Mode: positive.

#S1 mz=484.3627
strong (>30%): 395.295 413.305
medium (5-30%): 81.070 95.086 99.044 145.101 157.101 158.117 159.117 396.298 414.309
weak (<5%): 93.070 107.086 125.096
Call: [M+NH4]+ of C27H46O6; probably CC(CCCC(C)C1CCC2C3C(O)CC4CC(O)C(O)CC4(C)C3CC(O)C12C)C(=O)O or a near isomer. Class: Steroids and steroid derivatives. tR 200 s.
Candidates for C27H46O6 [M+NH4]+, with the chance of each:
  CC(CCCC(C)C1CCC2C3C(O)CC4CC(O)C(O)CC4(C)C3CC(O)C12C)C(=O)O: 23%
  CC(CCCC(C)C1CCC2C3C(O)C(O)C4CC(O)CCC4(C)C3CC(O)C12C)C(=O)O: 8%
  none of these: 69%
Peak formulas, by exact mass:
  81.070 C6H9+
  93.070 C7H9+
  95.086 C7H11+
  99.044 C5H7O2+
  107.086 C8H11+
  125.096 C8H13O+
  145.101 C11H13+
  157.101 C12H13+
  158.117 C8H16NO2+
  159.117 C12H15+
  395.295 C27H39O2+ (loss of H11NO4)
  413.305 C27H41O3+ (loss of H9NO3)

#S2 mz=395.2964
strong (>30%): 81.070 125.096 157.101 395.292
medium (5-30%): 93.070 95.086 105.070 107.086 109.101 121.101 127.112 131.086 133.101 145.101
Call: Best ion formula, uncertain: C27H39O2+. May be an in-source fragment. tR 200 s.
Peak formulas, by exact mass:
  81.070 C6H9+
  93.070 C7H9+
  95.086 C7H11+
  105.070 C8H9+
  107.086 C8H11+
  109.101 C8H13+
  121.101 C9H13+
  125.096 C8H13O+
  127.112 C8H15O+
  131.086 C10H11+
  133.101 C10H13+
  145.101 C11H13+
  157.101 C12H13+
  395.292 C27H39O2+ precursor

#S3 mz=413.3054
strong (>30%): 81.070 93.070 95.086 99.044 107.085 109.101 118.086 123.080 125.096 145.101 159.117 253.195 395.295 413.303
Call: Best ion formula, uncertain: C27H41O3+. tR 201 s.
Peak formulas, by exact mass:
  81.070 C6H9+
  93.070 C7H9+
  95.086 C7H11+
  99.044 C5H7O2+
  107.085 C8H11+
  109.101 C8H13+
  123.080 C8H11O+
  125.096 C8H13O+
  145.101 C11H13+
  159.117 C12H15+
  253.195 C19H25+
  395.295 C27H39O2+ (loss of H2O)
  413.303 C27H41O3+ precursor

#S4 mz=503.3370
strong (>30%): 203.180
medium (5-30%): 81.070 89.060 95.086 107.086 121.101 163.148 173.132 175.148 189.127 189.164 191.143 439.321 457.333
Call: [M+H]+ of C30H46O6; probably Medicagenic acid, CC1(C)CCC2(C(=O)O)CCC3(C)C(=CCC4C5(C)CC(O)C(O)C(C)(C(=O)O)C5CCC43C)C2C1 or a near isomer. Class: Prenol lipids. tR 203 s.
Candidates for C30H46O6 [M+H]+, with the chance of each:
  Medicagenic acid, CC1(C)CCC2(C(=O)O)CCC3(C)C(=CCC4C5(C)CC(O)C(O)C(C)(C(=O)O)C5CCC43C)C2C1: 35%
  none of these: 65%
Peak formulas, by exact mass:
  81.070 C6H9+
  95.086 C7H11+
  107.086 C8H11+
  121.101 C9H13+
  163.148 C12H19+
  173.132 C13H17+
  175.148 C13H19+
  189.127 C13H17O+
  189.164 C14H21+
  191.143 C13H19O+
  203.180 C15H23+
  439.321 C29H43O3+ (loss of CH2O2 + H2O)
  457.333 C29H45O4+ (loss of CH2O2)

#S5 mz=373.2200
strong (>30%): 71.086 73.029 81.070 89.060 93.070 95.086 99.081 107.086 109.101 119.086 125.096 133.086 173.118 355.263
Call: By mass alone: 173.118 C9H17O3+, 133.086 C6H13O3+, 125.096 C8H13O+, 119.086 C9H11+, 109.101 C8H13+, 107.086 C8H11+, 95.086 C7H11+, 93.070 C7H9+, 89.060 C4H9O2+, 81.070 C6H9+, 73.029 C3H5O2+, 71.086 C5H11+. Possible markers: 133.086 (polyethylene glycol unit), 89.060 (polyethylene glycol unit). Formula: undetermined. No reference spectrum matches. tR 204 s.

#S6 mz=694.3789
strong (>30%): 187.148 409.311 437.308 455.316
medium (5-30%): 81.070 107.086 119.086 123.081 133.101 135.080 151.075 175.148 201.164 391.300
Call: C36H56NO12+; most likely C36H52O12 as [M+NH4]+. No structure assigned. tR 204 s.
Peak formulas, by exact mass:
  81.070 C6H9+
  107.086 C8H11+
  119.086 C9H11+
  123.081 C8H11O+
  133.101 C10H13+
  135.080 C9H11O+
  151.075 C9H11O2+
  175.148 C13H19+
  187.148 C14H19+
  201.164 C15H21+
  391.300 C28H39O+
  409.311 C28H41O2+
  455.316 C29H43O4+

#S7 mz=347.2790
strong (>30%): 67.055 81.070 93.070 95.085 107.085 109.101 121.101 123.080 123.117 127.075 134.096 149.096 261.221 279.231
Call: C19H39O5+; most likely C19H38O5 as [M+H]+. No structure assigned. Class: Fatty Acyls. A better scan would help confirm this. tR 212 s.
Peak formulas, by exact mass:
  67.055 C5H7+
  81.070 C6H9+
  93.070 C7H9+
  95.085 C7H11+
  107.085 C8H11+
  109.101 C8H13+
  121.101 C9H13+
  123.080 C8H11O+
  123.117 C9H15+
  127.075 C7H11O2+
  149.096 C10H13O+
  261.221 C18H29O+ (loss of CH10O4)
  279.231 C18H31O2+ (loss of CH8O3)

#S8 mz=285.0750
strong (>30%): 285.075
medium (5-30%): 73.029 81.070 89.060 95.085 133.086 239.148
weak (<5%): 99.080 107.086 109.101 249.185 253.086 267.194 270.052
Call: By mass alone: 107.086 C8H11+, 95.085 C7H11+, 89.060 C4H9O2+, 81.070 C6H9+, 73.029 C3H5O2+. Possible markers: 89.060 (polyethylene glycol unit). Ranked ion formulas (unconfirmed): C16H13O5+ (73% of fragment height). If right, neutral C16H12O5, [M+H]+. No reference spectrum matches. tR 213 s.

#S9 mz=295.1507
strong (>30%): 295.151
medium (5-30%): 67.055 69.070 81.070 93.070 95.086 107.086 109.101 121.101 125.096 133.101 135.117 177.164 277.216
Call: Best ion formula, uncertain: C14H24NaO5+. tR 216 s.
Peak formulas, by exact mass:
  67.055 C5H7+
  69.070 C5H9+
  81.070 C6H9+
  93.070 C7H9+
  95.086 C7H11+
  107.086 C8H11+
  109.101 C8H13+
  121.101 C9H13+
  125.096 C8H13O+
  133.101 C10H13+
  135.117 C10H15+
  177.164 C13H21+
  295.151 C14H24NaO5+ precursor

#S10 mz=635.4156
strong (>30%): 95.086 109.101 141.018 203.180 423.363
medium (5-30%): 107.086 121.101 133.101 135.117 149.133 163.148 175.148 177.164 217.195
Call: C36H59O9+; most likely C36H58O9 as [M+H]+. No structure assigned. tR 227 s.
Candidates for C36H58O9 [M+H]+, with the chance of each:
  soyasapogenol B 3-O-beta-glucuronide, CC1(C)CC(O)C2(C)CCC3(C)C(=CCC4C5(C)CCC(OC6OC(C(=O)O)C(O)C(O)C6O)C(C)(CO)C5CCC43C)C2C1: 17%
  none of these: 83%
Peak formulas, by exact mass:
  95.086 C7H11+
  107.086 C8H11+
  109.101 C8H13+
  121.101 C9H13+
  133.101 C10H13+
  135.117 C10H15+
  141.018 C6H5O4+
  149.133 C11H17+
  163.148 C12H19+
  175.148 C13H19+
  177.164 C13H21+
  203.180 C15H23+
  217.195 C16H25+
  423.363 C30H47O+

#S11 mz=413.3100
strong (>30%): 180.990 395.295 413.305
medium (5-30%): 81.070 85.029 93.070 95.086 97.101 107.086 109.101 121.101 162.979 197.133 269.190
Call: By mass alone: 121.101 C9H13+, 109.101 C8H13+, 107.086 C8H11+, 97.101 C7H13+, 95.086 C7H11+, 93.070 C7H9+, 85.029 C4H5O2+, 81.070 C6H9+. Formula: undetermined. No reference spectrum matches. tR 229 s.

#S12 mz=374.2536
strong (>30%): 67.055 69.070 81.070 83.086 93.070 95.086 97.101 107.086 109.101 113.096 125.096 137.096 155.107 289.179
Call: Best ion formula, uncertain: C19H36NO6+. tR 229 s.
Peak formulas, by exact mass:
  67.055 C5H7+
  69.070 C5H9+
  81.070 C6H9+
  83.086 C6H11+
  93.070 C7H9+
  95.086 C7H11+
  97.101 C7H13+
  107.086 C8H11+
  109.101 C8H13+
  113.096 C7H13O+
  125.096 C8H13O+
  137.096 C9H13O+
  155.107 C9H15O2+
  289.179 C18H25O3+ (loss of CH11NO3)

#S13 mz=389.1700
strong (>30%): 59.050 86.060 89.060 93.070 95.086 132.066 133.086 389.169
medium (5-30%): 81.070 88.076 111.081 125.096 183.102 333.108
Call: C16H31NaO7P+; most likely C16H31O7P as [M+Na]+. No structure assigned. A better scan would help confirm this. tR 231 s.
Peak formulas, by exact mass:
  59.050 C3H7O+
  81.070 C6H9+
  89.060 C4H9O2+
  93.070 C7H9+
  95.086 C7H11+
  111.081 C7H11O+
  125.096 C8H13O+
  133.086 C6H13O3+
  183.102 C10H15O3+
  333.108 C12H23NaO7P+ (loss of C4H8)
  389.169 C16H31NaO7P+ precursor

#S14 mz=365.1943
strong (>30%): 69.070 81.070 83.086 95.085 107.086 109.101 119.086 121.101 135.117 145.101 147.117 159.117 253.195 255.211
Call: Best ion formula, uncertain: C20H29O6+. tR 242 s.
Peak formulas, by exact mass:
  69.070 C5H9+
  81.070 C6H9+
  83.086 C6H11+
  95.085 C7H11+
  107.086 C8H11+
  109.101 C8H13+
  119.086 C9H11+
  121.101 C9H13+
  135.117 C10H15+
  145.101 C11H13+
  147.117 C11H15+
  159.117 C12H15+
  253.195 C19H25+

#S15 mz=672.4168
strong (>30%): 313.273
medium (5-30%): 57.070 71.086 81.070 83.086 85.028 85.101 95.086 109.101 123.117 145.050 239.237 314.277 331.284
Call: C31H62NO14+; most likely C31H58O14 as [M+NH4]+. No structure assigned. tR 250 s.
Peak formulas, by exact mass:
  57.070 C4H9+
  71.086 C5H11+
  81.070 C6H9+
  83.086 C6H11+
  85.028 C4H5O2+
  85.101 C6H13+
  95.086 C7H11+
  109.101 C8H13+
  123.117 C9H15+
  145.050 C6H9O4+
  239.237 C16H31O+
  313.273 C19H37O3+
  331.284 C19H39O4+

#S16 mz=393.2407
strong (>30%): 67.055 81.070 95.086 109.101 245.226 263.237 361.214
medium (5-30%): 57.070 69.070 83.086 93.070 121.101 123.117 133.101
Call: Precursor loses CH4O to 361.214. By mass alone: 133.101 C10H13+, 123.117 C9H15+, 121.101 C9H13+, 109.101 C8H13+, 95.086 C7H11+, 93.070 C7H9+, 83.086 C6H11+, 81.070 C6H9+, 69.070 C5H9+, 67.055 C5H7+, 57.070 C4H9+. Ranked ion formulas (unconfirmed): C19H38O6P+ (96% of fragment height). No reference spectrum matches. tR 253 s.

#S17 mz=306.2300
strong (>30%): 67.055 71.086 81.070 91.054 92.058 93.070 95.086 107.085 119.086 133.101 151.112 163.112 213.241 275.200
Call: By mass alone: 95.086 C7H11+, 93.070 C7H9+, 91.054 C7H7+, 81.070 C6H9+, 71.086 C5H11+, 67.055 C5H7+. Possible markers: 91.054 (benzyl or tropylium). Formula: undetermined. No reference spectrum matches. tR 254 s.

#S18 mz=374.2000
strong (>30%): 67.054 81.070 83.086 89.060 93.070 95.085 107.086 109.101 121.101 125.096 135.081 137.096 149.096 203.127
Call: By mass alone: 125.096 C8H13O+, 121.101 C9H13+, 109.101 C8H13+, 107.086 C8H11+, 95.085 C7H11+, 93.070 C7H9+, 89.060 C4H9O2+, 83.086 C6H11+, 81.070 C6H9+, 67.054 C5H7+. Possible markers: 89.060 (polyethylene glycol unit). Ranked ion formulas (unconfirmed): C18H32NO5S+ (100% of fragment height). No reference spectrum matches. tR 257 s.

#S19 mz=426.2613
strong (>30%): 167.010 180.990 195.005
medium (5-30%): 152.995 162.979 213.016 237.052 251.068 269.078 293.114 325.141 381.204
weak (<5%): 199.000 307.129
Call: Precursor loses C2H7N to 381.204. Ranked ion formulas (unconfirmed): C19H41NO7P+ (82% of fragment height). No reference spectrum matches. tR 261 s.

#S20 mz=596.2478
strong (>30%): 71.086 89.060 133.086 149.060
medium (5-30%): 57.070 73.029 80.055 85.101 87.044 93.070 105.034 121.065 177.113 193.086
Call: By mass alone: 93.070 C7H9+, 89.060 C4H9O2+, 87.044 C4H7O2+, 85.101 C6H13+, 73.029 C3H5O2+, 71.086 C5H11+, 57.070 C4H9+. Possible markers: 89.060 (polyethylene glycol unit). Ranked ion formulas (unconfirmed): C32H38NO10+ (96% of fragment height). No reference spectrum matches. tR 268 s.

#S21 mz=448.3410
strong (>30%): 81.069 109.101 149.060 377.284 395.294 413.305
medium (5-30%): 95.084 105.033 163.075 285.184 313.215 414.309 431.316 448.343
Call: C27H46NO4+; most likely C27H42O4 as [M+NH4]+. No structure assigned. Class: Steroids and steroid derivatives. tR 270 s.
Peak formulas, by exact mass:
  81.069 C6H9+
  105.033 C7H5O+
  109.101 C8H13+
  149.060 C9H9O2+
  163.075 C10H11O2+
  377.284 C27H37O+ (loss of H9NO3)
  395.294 C27H39O2+ (loss of 2 H2O + NH3)
  413.305 C27H41O3+ (loss of H2O + NH3)
  431.316 C27H43O4+ (loss of NH3)
  448.343 C27H46NO4+ precursor

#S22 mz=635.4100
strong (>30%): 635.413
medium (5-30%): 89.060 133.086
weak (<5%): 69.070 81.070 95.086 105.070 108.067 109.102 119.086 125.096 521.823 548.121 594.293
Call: By mass alone: 119.086 C9H11+, 109.102 C8H13+, 105.070 C8H9+, 95.086 C7H11+, 89.060 C4H9O2+, 81.070 C6H9+, 69.070 C5H9+. Possible markers: 89.060 (polyethylene glycol unit). Ranked ion formulas (unconfirmed): C31H59N2O11+ (75% of fragment height). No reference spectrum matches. tR 302 s.

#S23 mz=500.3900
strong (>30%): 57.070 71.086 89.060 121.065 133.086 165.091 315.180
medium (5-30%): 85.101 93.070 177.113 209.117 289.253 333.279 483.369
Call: Tentatively CCCCCCCCCCCCc1ccc(OCCOCCOCCOCCOCCO)cc1 or a related isomer (C28H50O6, [M+NH4]+). Class: Benzene and substituted derivatives. tR 322 s.
Candidates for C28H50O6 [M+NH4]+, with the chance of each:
  CCCCCCCCCCCCc1ccc(OCCOCCOCCOCCOCCO)cc1: 17%
  CCCCCCCCCC(C)(C)c1ccc(OCCOCCOCCOCCOCCO)cc1 (in silico): 5%
  none of these: 78%
Peak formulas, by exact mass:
  57.070 C4H9+
  71.086 C5H11+
  85.101 C6H13+
  93.070 C7H9+
  121.065 C8H9O+
  165.091 C10H13O2+
  209.117 C12H17O3+
  315.180 C16H27O6+
  483.369 C28H51O6+ (loss of NH3)

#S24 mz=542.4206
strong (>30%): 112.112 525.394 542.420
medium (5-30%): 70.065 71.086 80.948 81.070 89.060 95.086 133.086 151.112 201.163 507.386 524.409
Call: Best ion formula, uncertain: C34H56NO4+. tR 333 s.
Peak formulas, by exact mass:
  70.065 C4H8N+
  71.086 C5H11+
  81.070 C6H9+
  95.086 C7H11+
  112.112 C7H14N+
  151.112 C10H15O+
  201.163 C15H21+
  507.386 C34H51O3+ (loss of H2O + NH3)
  524.409 C34H54NO3+ (loss of H2O)
  525.394 C34H53O4+ (loss of NH3)
  542.420 C34H56NO4+ precursor

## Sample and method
Source given for the study: environmental samples
MS platform: Q Exactive
Study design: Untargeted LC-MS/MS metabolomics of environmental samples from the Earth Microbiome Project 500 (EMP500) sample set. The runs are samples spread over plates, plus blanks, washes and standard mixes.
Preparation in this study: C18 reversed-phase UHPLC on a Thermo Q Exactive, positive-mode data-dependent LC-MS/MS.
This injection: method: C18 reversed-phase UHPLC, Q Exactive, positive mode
Title: EMP 500 Metabolomics
